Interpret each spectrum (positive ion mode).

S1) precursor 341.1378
341.137 [29](C20H21O5+ precursor) 286.081 [4] 285.076 [56](C16H13O5+) 183.029 [100](C8H7O5+) 165.018 [72](C8H5O4+) 67.055 [3]
Annotation?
[M+H]+ of C20H20O5; best candidate, uncertain: 8-Prenylnaringenin, CC(C)=CCc1c(O)cc(O)c2c1OC(c1ccc(O)cc1)CC2=O. Confidence 0.51. RT 5.3 min.
Ranked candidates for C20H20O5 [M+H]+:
8-Prenylnaringenin, CC(C)=CCc1c(O)cc(O)c2c1OC(c1ccc(O)cc1)CC2=O: 0.51
6-Prenylnaringenin, CC(C)=CCc1c(O)cc2c(c1O)C(=O)CC(c1ccc(O)cc1)O2: 0.21
not listed: 0.28

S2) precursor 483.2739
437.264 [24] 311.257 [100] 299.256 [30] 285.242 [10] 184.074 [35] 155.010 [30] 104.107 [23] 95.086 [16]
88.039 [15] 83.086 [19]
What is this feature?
By mass alone: 104.107 C5H14NO+, 95.086 C7H11+, 88.039 C3H6NO2+, 83.086 C6H11+. RT 6.0 min.

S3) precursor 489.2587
489.257 [99](C22H43NaO8P+ precursor) 469.898 [9] 397.211 [26](C19H35NaO5P+) 299.258 [11](C18H35O3+) 251.030 [62](C6H13NaO7P+) 195.003 [39](C3H9NaO6P+) 176.992 [100](C3H7NaO5P+) 175.150 [9]
104.107 [7] 100.863 [6]
What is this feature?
A weak lead: LPG O-16:2, C22H43O8P, [M+Na]+. Confidence 0.52. RT 6.1 min.

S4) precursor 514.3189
419.231 [3] 389.305 [15](C25H41O3+) 211.971 [3] 162.112 [5](C7H16NO3+) 126.022 [100](C2H8NO3S+) 123.044 [31](C7H7O2+)
Identity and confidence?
Best ion formula, uncertain: C27H48NO6S+. Confidence 0.55. RT 6.2 min.
Ranked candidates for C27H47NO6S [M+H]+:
CC(CC(C)C1CCC2C3C(O)CC4CC(O)CCC4(C)C3CCC12C)C(=O)NCCS(=O)(=O)O: 0.10
CC(CCC(=O)NCCS(=O)(=O)O)C1CCC2C3CCC4CC(O)CC(C)C4(C)C3CC(O)C12C: 0.07
COC1CCC2(C)C(C1)CC(O)C1C2CCC2(C)C(C(C)CCC(=O)NCCS(=O)(=O)O)CCC12: 0.06
CC(CCCC(=O)NCCS(=O)(=O)O)C1CCC2C1C(C)CC1C2C(O)CC2CC(O)CCC21C: 0.05
CCC1C(O)C2C3CCC(C(C)CC(=O)NCCS(=O)(=O)O)C3C(C)CC2C2(C)CCC(O)CC12: 0.04
not listed: 0.68

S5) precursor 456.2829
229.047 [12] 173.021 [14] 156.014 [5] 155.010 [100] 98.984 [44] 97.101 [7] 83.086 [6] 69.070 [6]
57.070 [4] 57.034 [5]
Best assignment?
By mass alone: 97.101 C7H13+, 83.086 C6H11+, 69.070 C5H9+, 57.034 C3H5O+. RT 6.3 min.

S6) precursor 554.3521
463.220 [44] 406.977 [8] 198.974 [79] 191.107 [33](C12H15O2+) 189.127 [11](C13H17O+) 175.113 [9](C12H15O+) 151.076 [100](C9H11O2+) 144.066 [10](C6H10NO3+)
126.022 [70](C2H8NO3S+) 90.977 [14]
What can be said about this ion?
Ion C30H52NO6S+, likely [M+H]+ of C30H51NO6S; structure open. A better scan would help confirm this. Confidence 0.87. RT 6.7 min.
Ranked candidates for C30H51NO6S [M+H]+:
Cc1c(O)cc2c(c1C)OC(C)(CCCC(C)CCCC(C)CCCC(C)C(=O)NCCS(=O)(=O)O)CC2 (in silico): 0.17
not listed: 0.83

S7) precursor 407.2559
220.935 [6] 187.037 [9](C4H12O6P+) 169.026 [91](C4H10O5P+) 113.000 [100](CH6O4P+) 109.101 [8](C8H13+) 95.086 [23](C7H11+) 90.977 [22] 83.086 [6](C6H11+)
81.070 [19](C6H9+) 67.055 [8](C5H7+)
Best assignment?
Ion C20H40O6P+, likely [M+H]+ of C20H39O6P; structure open. Confidence 0.78. RT 6.7 min.
Ranked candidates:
CCCCCCCCCCCCCCCC(=O)OCC1COP(=O)(OC)O1 as [M+H]+ (in silico): 0.16
CCCCCCCCCCCCCCCC(=O)OCC(O)COP(=O)(O)OC as [M+H-H2O]+: 0.09
not listed: 0.75

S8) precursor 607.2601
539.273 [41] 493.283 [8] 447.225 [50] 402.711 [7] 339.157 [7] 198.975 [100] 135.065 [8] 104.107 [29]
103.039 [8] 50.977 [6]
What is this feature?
By mass alone: 104.107 C5H14NO+, 103.039 C4H7O3+. RT 6.8 min.

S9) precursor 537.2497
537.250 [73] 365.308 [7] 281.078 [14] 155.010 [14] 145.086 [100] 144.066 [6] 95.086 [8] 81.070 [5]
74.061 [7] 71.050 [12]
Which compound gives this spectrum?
By mass alone: 145.086 C7H13O3+, 144.066 C6H10NO3+, 95.086 C7H11+, 81.070 C6H9+, 74.061 C3H8NO+, 71.050 C4H7O+. RT 7.1 min.

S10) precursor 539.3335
503.313 [6](C26H48O7P+) 447.226 [9] 367.321 [100](C23H43O3+) 198.974 [29] 155.010 [19](C3H8O5P+) 97.101 [7](C7H13+) 95.086 [7](C7H11+) 83.086 [7](C6H11+)
81.070 [9](C6H9+) 69.070 [8](C5H9+)
Which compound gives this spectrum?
A weak lead: LPG 20:1, C26H51O9P, [M+H]+. Confidence 0.64. RT 7.3 min.

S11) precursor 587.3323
587.336 [49](C28H53NaO9P+ precursor) 444.261 [9] 443.255 [88] 425.245 [11] 321.072 [31](C10H19NaO8P+) 265.045 [13](C7H15NaO7P+) 247.034 [20](C7H13NaO6P+) 176.993 [100](C3H7NaO5P+)
145.086 [76](C7H13O3+) 71.049 [12](C4H7O+)
Best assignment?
Best ion formula, uncertain: C28H53NaO9P+. RT 7.8 min.

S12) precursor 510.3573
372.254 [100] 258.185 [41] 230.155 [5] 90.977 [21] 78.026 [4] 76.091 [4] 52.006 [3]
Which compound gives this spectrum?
Ranked ion formulas (unconfirmed): C32H48NO4+ (score 0.66, explains 64%). If right, neutral C32H47NO4, [M+H]+. If C32H48NO4+: peaks explained: 372.254 C23H34NO3+, 258.185 C17H24NO+, 230.155 C15H20NO+. RT 8.3 min.

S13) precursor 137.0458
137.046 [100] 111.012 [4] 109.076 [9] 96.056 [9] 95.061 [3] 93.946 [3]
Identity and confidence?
Best ion formula, uncertain: C5H5N4O+. RT 8.8 min.
